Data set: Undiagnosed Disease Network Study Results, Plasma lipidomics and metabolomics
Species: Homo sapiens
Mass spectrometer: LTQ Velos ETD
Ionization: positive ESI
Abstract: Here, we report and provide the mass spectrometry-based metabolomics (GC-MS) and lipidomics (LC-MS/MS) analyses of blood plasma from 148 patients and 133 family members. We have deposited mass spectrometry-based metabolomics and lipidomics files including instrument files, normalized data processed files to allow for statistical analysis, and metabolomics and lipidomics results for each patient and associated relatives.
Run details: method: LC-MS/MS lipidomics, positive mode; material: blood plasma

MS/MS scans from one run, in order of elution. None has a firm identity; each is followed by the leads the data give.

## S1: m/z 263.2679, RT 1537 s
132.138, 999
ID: Best ion formula, uncertain: C14H35N2O2+.
Peaks: 132.138: C7H18NO+ loss of C7H17NO

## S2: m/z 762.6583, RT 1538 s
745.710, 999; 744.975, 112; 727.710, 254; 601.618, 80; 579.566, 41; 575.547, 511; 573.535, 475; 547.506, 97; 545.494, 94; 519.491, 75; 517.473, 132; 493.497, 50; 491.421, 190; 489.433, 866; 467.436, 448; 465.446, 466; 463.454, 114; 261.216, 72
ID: Ion formula C47H88NO6+; adduct and structure open. A better scan would help confirm this.

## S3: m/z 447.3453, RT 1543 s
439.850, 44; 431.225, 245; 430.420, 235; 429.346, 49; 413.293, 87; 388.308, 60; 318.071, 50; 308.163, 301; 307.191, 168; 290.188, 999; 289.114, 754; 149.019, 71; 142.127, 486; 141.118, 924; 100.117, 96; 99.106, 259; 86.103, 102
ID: Best ion formula, uncertain: C28H47O4+. Some main peaks are unassigned, so the spectrum may be mixed.

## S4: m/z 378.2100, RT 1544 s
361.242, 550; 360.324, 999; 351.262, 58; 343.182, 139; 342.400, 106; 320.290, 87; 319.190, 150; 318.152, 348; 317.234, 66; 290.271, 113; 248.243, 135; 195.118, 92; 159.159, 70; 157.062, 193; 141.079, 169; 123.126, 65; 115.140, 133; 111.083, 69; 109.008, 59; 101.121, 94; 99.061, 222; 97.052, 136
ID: Best ion formula, uncertain: C17H32NO8+. A better scan would help confirm this.

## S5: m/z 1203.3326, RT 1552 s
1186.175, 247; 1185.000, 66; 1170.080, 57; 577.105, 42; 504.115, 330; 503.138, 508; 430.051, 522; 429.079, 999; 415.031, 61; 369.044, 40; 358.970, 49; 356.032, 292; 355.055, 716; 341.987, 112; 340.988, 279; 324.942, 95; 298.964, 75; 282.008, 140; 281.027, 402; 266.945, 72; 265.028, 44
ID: Reads as siloxane background ion. A better scan would help confirm this.

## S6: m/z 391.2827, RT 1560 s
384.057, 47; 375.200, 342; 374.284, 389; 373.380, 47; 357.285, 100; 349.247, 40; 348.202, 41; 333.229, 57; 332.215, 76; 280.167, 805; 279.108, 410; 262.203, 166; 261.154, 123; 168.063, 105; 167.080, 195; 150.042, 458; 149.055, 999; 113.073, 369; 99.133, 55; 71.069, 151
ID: Best ion formula, uncertain: C24H39O4+. Some main peaks are unassigned, so the spectrum may be mixed.

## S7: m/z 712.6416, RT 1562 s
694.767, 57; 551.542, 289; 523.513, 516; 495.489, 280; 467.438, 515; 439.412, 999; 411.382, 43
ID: Ion formula C43H86NO6+; adduct and structure open. A better scan would help confirm this.

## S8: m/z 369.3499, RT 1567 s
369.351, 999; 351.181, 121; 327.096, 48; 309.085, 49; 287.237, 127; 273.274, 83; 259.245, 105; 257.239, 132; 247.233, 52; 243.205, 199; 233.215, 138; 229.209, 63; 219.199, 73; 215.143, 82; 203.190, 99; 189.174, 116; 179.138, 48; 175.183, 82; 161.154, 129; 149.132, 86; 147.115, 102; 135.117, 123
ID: Ion formula C27H45+; adduct and structure open. A better scan would help confirm this. Some main peaks are unassigned, so the spectrum may be mixed.

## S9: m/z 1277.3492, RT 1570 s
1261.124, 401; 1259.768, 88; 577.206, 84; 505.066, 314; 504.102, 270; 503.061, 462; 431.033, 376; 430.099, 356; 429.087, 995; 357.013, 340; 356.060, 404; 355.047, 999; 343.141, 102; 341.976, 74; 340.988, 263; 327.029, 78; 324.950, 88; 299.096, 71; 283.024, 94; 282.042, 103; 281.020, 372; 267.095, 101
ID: Reads as siloxane background ion. A better scan would help confirm this.

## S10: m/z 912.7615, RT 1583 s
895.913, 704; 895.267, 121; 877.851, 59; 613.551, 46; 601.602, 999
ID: Best ion formula, uncertain: C57H102NO7+. A better scan would help confirm this.

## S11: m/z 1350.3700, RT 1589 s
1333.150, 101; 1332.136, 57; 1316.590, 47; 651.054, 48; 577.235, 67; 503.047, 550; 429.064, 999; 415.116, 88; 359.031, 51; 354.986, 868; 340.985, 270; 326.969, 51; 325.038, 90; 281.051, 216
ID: Reads as siloxane background ion. A better scan would help confirm this.

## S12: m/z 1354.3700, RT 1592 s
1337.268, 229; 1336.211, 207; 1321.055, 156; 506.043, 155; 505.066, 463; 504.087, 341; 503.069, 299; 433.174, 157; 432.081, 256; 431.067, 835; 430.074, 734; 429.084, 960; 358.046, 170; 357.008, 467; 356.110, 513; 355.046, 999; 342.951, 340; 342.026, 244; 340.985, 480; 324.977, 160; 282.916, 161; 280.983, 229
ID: Reads as siloxane background ion. A better scan would help confirm this.

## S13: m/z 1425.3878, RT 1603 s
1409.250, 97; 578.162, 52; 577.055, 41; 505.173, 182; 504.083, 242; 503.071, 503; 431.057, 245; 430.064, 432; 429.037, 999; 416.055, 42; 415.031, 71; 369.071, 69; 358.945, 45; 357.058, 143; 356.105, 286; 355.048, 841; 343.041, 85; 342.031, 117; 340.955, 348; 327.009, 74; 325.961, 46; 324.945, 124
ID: Reads as siloxane background ion. A better scan would help confirm this.

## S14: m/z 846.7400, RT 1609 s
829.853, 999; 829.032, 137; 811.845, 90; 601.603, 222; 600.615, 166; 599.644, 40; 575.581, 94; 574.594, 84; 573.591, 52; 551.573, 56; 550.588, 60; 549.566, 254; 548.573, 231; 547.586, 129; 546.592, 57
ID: Best ion formula, uncertain: C53H98NO6+. What was isolated is the M+2 isotope of that ion.

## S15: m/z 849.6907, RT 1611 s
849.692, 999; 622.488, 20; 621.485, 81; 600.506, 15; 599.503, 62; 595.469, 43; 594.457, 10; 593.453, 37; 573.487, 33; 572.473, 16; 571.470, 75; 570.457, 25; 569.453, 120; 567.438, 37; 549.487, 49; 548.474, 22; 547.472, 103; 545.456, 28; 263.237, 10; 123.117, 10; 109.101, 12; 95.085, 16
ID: Best ion formula, uncertain: C53H94NaO6+.
Peaks: 95.085: C7H11+; 109.101: C8H13+; 123.117: C9H15+; 263.237: C18H31O+; 545.456: C35H61O4+; 547.472: C35H63O4+; 549.487: C35H65O4+; 573.487: C37H65O4+; 593.453: C37H62NaO4+; 599.503: C39H67O4+; 621.485: C39H66NaO4+; 849.692: precursor

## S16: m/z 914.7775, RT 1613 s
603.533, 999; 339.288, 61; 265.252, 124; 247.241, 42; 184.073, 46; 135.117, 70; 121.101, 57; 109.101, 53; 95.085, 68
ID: Best ion formula, uncertain: C57H104NO7+.
Peaks: 95.085: C7H11+; 109.101: C8H13+; 121.101: C9H13+; 135.117: C10H15+; 247.241: C18H31+; 265.252: C18H33O+; 339.288: C21H39O3+; 603.533: C39H71O4+

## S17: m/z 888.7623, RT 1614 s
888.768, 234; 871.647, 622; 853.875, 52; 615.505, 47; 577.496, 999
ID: Ion formula C55H102NO7+; adduct and structure open. A better scan would help confirm this.

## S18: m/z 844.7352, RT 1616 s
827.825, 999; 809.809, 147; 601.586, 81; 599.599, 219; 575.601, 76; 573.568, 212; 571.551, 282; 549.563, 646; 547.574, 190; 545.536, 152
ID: Best ion formula, uncertain: C53H98NO6+.

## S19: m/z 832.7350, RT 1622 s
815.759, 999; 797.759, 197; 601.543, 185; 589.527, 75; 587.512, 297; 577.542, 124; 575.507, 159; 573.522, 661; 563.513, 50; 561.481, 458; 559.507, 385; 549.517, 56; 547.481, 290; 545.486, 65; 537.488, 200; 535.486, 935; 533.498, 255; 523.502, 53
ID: Best ion formula, uncertain: C52H98NO6+. Some main peaks are unassigned, so the spectrum may be mixed.

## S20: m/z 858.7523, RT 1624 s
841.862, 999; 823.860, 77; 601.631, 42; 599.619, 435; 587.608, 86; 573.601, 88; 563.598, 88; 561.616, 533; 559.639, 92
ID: Best ion formula, uncertain: C54H100NO6+. A better scan would help confirm this. Some main peaks are unassigned, so the spectrum may be mixed.

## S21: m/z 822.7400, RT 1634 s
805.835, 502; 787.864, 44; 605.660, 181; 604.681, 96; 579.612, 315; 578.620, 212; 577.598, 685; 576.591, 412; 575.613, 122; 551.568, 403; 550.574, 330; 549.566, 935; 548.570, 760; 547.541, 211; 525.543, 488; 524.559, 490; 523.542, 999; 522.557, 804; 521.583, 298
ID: Best ion formula, uncertain: C51H98NO6+. What was isolated is the M+2 isotope of that ion.

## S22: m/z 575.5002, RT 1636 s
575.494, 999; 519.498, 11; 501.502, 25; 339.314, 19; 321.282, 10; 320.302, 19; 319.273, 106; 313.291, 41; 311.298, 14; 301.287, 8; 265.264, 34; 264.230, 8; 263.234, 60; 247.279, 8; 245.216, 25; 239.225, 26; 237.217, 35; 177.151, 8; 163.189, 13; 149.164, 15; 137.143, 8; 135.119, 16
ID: Neutral losses: C2H2O3 to 501.502.
